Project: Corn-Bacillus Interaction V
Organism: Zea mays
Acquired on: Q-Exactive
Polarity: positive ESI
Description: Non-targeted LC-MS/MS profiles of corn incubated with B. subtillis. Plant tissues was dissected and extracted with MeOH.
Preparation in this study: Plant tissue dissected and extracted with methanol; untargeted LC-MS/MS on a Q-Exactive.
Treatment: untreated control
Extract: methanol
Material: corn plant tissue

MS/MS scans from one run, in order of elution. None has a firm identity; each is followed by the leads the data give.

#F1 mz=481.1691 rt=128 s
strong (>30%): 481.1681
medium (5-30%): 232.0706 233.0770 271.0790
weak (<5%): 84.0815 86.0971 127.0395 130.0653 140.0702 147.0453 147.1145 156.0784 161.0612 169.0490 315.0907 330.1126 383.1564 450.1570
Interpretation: Small ions: 130.0653 C9H8N+, 127.0395 C6H7O3+, 86.0971 C5H12N+, 84.0815 C5H10N+. Commonly read as 130.0653 (indole methylene), though other structures fit. Formula: undetermined. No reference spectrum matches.

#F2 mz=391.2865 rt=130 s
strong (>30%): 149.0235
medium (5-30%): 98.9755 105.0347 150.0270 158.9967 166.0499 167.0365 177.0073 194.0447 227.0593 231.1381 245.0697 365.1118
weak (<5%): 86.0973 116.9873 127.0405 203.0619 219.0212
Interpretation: Best ion formula, uncertain: C24H39O4+. Class: Benzene and substituted derivatives.
Annotated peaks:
- 231.1381 = C15H19O2+ (C9H20O2 lost)
- 149.0235 = C8H5O3+

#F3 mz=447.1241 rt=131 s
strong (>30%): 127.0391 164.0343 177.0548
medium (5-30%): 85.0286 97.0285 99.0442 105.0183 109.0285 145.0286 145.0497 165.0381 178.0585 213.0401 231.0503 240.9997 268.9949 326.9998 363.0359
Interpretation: Best ion formula, uncertain: C17H23N2O12+.
Annotated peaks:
- 240.9997 = C9H5O8+
- 231.0503 = C9H11O7+
- 213.0401 = C9H9O6+
- 177.0548 = C10H9O3+
- 164.0343 = C8H6NO3+
- 145.0497 = C6H9O4+
- 145.0286 = C9H5O2+
- 127.0391 = C6H7O3+
- 109.0285 = C6H5O2+
- 105.0183 = C3H5O4+
- 99.0442 = C5H7O2+
- 97.0285 = C5H5O2+
- 85.0286 = C4H5O2+

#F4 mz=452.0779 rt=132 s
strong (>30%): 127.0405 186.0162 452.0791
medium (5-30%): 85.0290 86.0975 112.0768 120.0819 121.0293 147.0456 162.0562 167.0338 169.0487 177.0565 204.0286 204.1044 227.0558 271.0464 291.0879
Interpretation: Likely formula C17H19NO12 ([M+Na]+, ion C17H19NNaO12+). Another ion of the same compound would help confirm this.
Annotated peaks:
- 452.0791 = precursor
- 291.0879 = C15H15O6+ (C2H4NNaO6 lost)
- 271.0464 = C11H11O8+ (C6H8NNaO4 lost)
- 227.0558 = C10H11O6+
- 204.0286 = C10H6NO4+
- 186.0162 = C8H5NNaO3+
- 177.0565 = C13H7N+•
- 169.0487 = C8H9O4+
- 167.0338 = C8H7O4+
- 162.0562 = C9H8NO2+
- 121.0293 = C7H5O2+
- 120.0819 = C8H10N+
- 112.0768 = C6H10NO+
- 86.0975 = C5H12N+
- 85.0290 = C4H5O2+

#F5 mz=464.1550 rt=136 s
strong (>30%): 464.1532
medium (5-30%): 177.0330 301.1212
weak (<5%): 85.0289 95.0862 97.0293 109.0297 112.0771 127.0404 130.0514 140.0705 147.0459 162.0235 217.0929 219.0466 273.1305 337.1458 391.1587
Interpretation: Small ions: 97.0293 C5H5O2+, 95.0862 C7H11+, 85.0289 C4H5O2+. Formula: undetermined. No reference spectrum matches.

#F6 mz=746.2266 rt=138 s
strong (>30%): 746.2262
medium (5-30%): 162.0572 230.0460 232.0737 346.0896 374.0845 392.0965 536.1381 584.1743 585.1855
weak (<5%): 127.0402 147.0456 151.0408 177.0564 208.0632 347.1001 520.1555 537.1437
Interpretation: Likely formula C33H41NO17 ([M+Na]+, ion C33H41NNaO17+). A better scan would help confirm this.
Annotated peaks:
- 746.2262 = precursor
- 584.1743 = C27H31NNaO12+ (C6H10O5 lost)
- 374.0845 = C16H17NNaO8+
- 346.0896 = C15H17NNaO7+
- 232.0737 = C14H11NNaO+
- 230.0460 = C12H8NO4+
- 177.0564 = C13H7N+•
- 127.0402 = C7H6NNa+•

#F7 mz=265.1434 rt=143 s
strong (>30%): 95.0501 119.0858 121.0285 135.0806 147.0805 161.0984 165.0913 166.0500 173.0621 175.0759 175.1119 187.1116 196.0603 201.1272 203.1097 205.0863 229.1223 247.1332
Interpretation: Mass differences fit H2O to 247.1332, 2 H2O to 229.1223, CH2O2 + H2O to 201.1272, C6H10O4 to 119.0858. Small ions: 119.0858 C9H11+, 95.0501 C6H7O+. Formula: undetermined. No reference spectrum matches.

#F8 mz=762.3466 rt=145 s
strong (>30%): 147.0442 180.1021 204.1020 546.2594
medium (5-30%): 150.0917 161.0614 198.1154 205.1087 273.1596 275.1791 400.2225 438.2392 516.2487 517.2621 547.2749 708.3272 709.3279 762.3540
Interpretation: Likely formula C37H51N3O14 ([M+H]+, ion C37H52N3O14+).
Annotated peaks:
- 762.3540 = precursor
- 709.3279 = C35H51NO14+•
- 708.3272 = C35H50NO14+ (C2H2N2 lost)
- 438.2392 = C25H32N3O4+
- 400.2225 = C22H30N3O4+
- 275.1791 = C21H23+
- 273.1596 = C16H21N2O2+
- 205.1087 = C12H15NO2+•
- 204.1020 = C12H14NO2+
- 180.1021 = C10H14NO2+
- 150.0917 = C9H12NO+
- 147.0442 = C9H7O2+

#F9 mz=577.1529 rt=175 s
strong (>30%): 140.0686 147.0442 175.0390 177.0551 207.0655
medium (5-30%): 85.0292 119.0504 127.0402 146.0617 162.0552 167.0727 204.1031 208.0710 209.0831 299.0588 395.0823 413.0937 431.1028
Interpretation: Likely formula C27H28O14 ([M+H]+, ion C27H29O14+). Class: Flavonoids. A better scan would help confirm this.
Annotated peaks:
- 413.0937 = C14H21O14+ (C13H8 lost)
- 395.0823 = C14H19O13+ (C13H10O lost)
- 207.0655 = C11H11O4+
- 177.0551 = C10H9O3+
- 175.0390 = C10H7O3+
- 147.0442 = C9H7O2+
- 85.0292 = C4H5O2+

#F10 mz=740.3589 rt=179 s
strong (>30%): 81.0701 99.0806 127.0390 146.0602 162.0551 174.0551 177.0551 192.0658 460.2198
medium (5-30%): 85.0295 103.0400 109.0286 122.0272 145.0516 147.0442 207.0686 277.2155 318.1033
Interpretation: Small ions: 103.0400 C4H7O3+, 85.0295 C4H5O2+, 81.0701 C6H9+. Formula: undetermined. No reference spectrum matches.

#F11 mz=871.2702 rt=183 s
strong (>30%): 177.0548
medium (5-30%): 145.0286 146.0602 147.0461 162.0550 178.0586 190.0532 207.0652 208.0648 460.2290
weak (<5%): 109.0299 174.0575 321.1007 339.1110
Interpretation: [M+H]+ of C42H46O20; a weak lead is COc1cc(C=CC(=O)OCC2OC(CO)(OC3OC(CO)C(O)C(O)C3O)C(OC(=O)C=Cc3ccc(O)c(OC)c3)C2OC(=O)C=Cc2ccc(O)c(OC)c2)ccc1O or something close to it. Class: Cinnamic acids and derivatives.
Annotated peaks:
- 207.0652 = C11H11O4+
- 177.0548 = C10H9O3+
- 145.0286 = C9H5O2+

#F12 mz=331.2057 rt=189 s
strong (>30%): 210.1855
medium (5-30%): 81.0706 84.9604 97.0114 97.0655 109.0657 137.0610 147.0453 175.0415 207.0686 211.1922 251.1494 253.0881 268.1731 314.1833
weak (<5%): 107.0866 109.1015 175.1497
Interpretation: Small ions: 109.0657 C7H9O+, 97.0655 C6H9O+, 81.0706 C6H9+. Formula candidates: C16H31N2O3S+ (score 0.43, explains 62%). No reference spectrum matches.

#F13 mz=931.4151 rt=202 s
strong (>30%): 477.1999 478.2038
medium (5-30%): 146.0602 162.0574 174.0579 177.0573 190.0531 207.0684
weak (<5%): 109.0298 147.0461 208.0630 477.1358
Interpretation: Likely formula C25H30N2O6 ([2M+Na]+, ion C50H60N4NaO12+). Class: Cinnamic acids and derivatives. Another ion of the same compound would help confirm this.
Annotated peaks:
- 146.0602 = C9H8NO+

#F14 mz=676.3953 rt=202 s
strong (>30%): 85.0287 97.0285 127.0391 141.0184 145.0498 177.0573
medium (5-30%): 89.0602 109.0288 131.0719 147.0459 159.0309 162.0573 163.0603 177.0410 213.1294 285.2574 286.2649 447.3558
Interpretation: Small ions: 109.0288 C6H5O2+, 89.0602 C4H9O2+, 85.0287 C4H5O2+. Formula: undetermined. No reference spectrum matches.

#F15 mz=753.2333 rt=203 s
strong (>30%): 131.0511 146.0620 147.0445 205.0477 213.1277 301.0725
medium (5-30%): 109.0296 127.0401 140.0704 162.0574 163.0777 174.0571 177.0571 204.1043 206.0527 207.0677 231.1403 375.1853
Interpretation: Small ions: 127.0401 C6H7O3+. Formula: undetermined. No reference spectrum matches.

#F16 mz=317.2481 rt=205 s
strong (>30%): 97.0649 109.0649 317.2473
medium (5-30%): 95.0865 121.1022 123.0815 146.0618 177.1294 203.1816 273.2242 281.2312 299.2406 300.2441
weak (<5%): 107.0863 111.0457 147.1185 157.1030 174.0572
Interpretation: [M+H]+ of C21H32O2; best candidate, uncertain: 20-hydroxypregn-4-en-3-one, CC(O)C1CCC2C3CCC4=CC(=O)CCC4(C)C3CCC12C. Class: Steroids and steroid derivatives.
Structure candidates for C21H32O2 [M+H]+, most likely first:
- 0.54 20-hydroxypregn-4-en-3-one, CC(O)C1CCC2C3CCC4=CC(=O)CCC4(C)C3CCC12C
- 0.07 Calusterone, CC1CC2=CC(=O)CCC2(C)C2CCC3(C)C(CCC3(C)O)C12
- 0.04 CC1CC2=CC(=O)CCC2(C)C2CCC3(C)C(O)CCC3C12C
- 0.35 not listed
Annotated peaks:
- 317.2473 = precursor
- 123.0815 = C8H11O+ (C13H22O lost)
- 121.1022 = C9H13+ (C12H20O2 lost)
- 109.0649 = C7H9O+
- 107.0863 = C8H11+
- 97.0649 = C6H9O+
- 95.0865 = C7H11+

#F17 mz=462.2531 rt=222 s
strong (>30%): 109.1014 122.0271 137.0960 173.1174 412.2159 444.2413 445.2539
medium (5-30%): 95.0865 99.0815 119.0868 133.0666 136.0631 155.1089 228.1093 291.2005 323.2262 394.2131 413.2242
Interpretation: Mass differences fit H2O to 444.2413. Small ions: 109.1014 C8H13+, 99.0815 C6H11O+, 95.0865 C7H11+. Formula: undetermined. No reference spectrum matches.

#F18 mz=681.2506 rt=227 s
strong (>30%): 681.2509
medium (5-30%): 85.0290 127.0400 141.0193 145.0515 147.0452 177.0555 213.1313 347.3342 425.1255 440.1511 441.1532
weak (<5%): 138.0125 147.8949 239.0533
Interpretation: [M+Na]+ of C34H42O13; a weak lead is COc1cc(C(OC)C(CO)Oc2c(OC)cc(C3OCC4C(c5cc(OC)c(O)c(OC)c5)OCC34)cc2OC)cc(OC)c1O or something close to it. A better scan would help confirm this.
Structure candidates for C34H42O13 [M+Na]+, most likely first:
- 0.27 COc1cc(C(OC)C(CO)Oc2c(OC)cc(C3OCC4C(c5cc(OC)c(O)c(OC)c5)OCC34)cc2OC)cc(OC)c1O
- 0.73 not listed
Annotated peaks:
- 681.2509 = precursor
- 239.0533 = C9H12NaO6+
- 177.0555 = C10H9O3+
- 147.0452 = C9H7O2+
- 141.0193 = C6H5O4+
- 127.0400 = C6H7O3+
- 85.0290 = C4H5O2+

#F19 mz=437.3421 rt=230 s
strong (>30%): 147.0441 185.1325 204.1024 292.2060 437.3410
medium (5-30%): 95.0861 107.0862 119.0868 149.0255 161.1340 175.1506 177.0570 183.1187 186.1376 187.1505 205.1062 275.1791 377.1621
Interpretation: Composition C30H45O2+; not identified further. Another ion of the same compound would help confirm this.

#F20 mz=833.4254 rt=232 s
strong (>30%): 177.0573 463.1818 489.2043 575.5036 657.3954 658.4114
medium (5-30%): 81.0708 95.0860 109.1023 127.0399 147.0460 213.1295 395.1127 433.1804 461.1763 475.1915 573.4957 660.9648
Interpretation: Best ion formula, uncertain: C42H66NaO15+. Another ion of the same compound would help confirm this.

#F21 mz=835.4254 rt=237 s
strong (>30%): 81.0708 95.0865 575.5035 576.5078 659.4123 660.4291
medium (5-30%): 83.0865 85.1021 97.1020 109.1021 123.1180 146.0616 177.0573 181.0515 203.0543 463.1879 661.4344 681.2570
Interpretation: Small ions: 109.1021 C8H13+, 97.1020 C7H13+, 95.0865 C7H11+, 85.1021 C6H13+, 83.0865 C6H11+, 81.0708 C6H9+. Formula: undetermined. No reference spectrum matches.

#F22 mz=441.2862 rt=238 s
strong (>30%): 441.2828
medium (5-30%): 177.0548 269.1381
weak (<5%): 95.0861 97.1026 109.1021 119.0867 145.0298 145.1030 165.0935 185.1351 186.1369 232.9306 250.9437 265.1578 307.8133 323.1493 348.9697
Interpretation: Small ions: 119.0867 C9H11+, 109.1021 C8H13+, 95.0861 C7H11+. Formula: undetermined. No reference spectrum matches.

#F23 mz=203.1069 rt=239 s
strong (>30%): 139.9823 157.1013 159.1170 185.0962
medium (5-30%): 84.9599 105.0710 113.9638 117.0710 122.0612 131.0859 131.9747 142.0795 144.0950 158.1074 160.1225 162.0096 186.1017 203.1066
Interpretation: Composition C13H15O2+; not identified further.

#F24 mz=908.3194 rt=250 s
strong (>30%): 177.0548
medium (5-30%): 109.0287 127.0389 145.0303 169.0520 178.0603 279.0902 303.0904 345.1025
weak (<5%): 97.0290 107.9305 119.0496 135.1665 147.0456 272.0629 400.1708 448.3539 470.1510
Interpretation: Likely formula C42H50O21 ([M+NH4]+, ion C42H54NO21+). Class: Carboxylic acids and derivatives.
Annotated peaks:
- 345.1025 = C11H21O12+
- 177.0548 = C10H9O3+
- 169.0520 = C11H7NO+•
- 127.0389 = C6H7O3+
- 109.0287 = C6H5O2+

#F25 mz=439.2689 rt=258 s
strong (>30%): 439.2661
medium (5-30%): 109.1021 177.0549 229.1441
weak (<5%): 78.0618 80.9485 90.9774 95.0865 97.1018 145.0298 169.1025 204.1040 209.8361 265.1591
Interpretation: Best ion formula, uncertain: C20H35N6O5+. The call may need more than this one scan.
Annotated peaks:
- 439.2661 = precursor
- 177.0549 = C10H9O3+
- 109.1021 = C8H13+
- 97.1018 = C7H13+
- 95.0865 = C7H11+
